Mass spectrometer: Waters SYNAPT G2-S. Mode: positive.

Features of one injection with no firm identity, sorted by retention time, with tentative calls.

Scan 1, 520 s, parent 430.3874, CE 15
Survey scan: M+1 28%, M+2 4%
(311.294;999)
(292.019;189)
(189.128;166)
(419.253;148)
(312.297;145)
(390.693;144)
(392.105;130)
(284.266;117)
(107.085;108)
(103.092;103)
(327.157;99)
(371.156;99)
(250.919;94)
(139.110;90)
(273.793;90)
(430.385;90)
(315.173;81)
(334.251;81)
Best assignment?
Formula candidates: C25H52NO4+ (score 0.12, explains 24%). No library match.

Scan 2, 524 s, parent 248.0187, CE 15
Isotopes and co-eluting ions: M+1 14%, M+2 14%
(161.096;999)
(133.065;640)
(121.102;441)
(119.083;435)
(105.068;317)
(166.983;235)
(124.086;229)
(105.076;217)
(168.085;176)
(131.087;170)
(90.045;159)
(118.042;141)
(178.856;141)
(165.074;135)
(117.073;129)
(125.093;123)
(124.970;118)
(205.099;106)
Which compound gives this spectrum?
Formula: undetermined. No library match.

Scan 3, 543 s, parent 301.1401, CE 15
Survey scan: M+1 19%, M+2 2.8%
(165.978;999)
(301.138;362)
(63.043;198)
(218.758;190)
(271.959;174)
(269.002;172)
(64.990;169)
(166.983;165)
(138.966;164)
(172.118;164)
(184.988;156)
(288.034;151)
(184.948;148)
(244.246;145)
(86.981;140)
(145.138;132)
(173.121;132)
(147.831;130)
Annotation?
Formula: undetermined. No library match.

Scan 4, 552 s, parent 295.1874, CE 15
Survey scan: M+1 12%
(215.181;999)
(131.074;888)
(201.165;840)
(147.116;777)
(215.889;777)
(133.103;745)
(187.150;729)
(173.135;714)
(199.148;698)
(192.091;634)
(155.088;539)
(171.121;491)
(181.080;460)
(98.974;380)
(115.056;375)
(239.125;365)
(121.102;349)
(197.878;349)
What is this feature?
Precursor loses C4H8 to 239.125. Formula: undetermined. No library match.

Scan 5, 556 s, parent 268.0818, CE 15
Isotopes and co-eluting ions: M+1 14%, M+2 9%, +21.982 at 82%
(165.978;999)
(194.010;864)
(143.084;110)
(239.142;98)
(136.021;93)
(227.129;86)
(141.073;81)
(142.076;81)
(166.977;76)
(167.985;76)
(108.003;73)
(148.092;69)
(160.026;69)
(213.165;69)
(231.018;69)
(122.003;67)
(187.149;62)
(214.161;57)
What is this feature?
Tentative composition C13H18NOS2+. (p = 0.60).
Fragment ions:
194.010 = C9H8NS2+ (loss of C4H10O)
165.978 = C7H4NS2+
160.026 = C6H10NS2+
141.073 = C8H13S+
136.021 = C7H6NS+
Possible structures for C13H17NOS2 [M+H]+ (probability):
2-(2-butoxyethylsulfanyl)-1,3-benzothiazole, CCCCOCCSc1nc2ccccc2s1 (0.19)
other (0.81)

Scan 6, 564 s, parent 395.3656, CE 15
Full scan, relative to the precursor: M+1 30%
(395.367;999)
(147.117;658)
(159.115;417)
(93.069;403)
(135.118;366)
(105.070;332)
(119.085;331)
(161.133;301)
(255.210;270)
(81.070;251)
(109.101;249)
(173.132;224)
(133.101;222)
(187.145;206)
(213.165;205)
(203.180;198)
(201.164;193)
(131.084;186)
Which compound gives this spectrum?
Tentative composition C29H47+. Class: Steroids and steroid derivatives. (p = 0.80).
Fragment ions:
395.367 = precursor
255.210 = C19H27+
213.165 = C16H21+
203.180 = C15H23+
201.164 = C15H21+
173.132 = C13H17+
161.133 = C12H17+
147.117 = C11H15+
135.118 = C10H15+
133.101 = C10H13+
119.085 = C9H11+
109.101 = C8H13+
105.070 = C8H9+
93.069 = C7H9+
81.070 = C6H9+

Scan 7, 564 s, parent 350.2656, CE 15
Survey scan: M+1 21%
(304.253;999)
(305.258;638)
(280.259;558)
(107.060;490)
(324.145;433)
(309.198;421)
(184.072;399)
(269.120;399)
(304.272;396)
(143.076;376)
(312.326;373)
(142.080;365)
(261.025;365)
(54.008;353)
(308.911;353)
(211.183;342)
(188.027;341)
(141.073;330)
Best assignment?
Formula: undetermined. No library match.

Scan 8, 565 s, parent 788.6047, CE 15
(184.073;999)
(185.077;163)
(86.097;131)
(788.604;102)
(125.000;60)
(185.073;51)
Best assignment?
Tentative composition C44H85NO8P+. What was isolated is the M+2 isotope of that ion. (p = 0.78) The spectrum may be mixed.
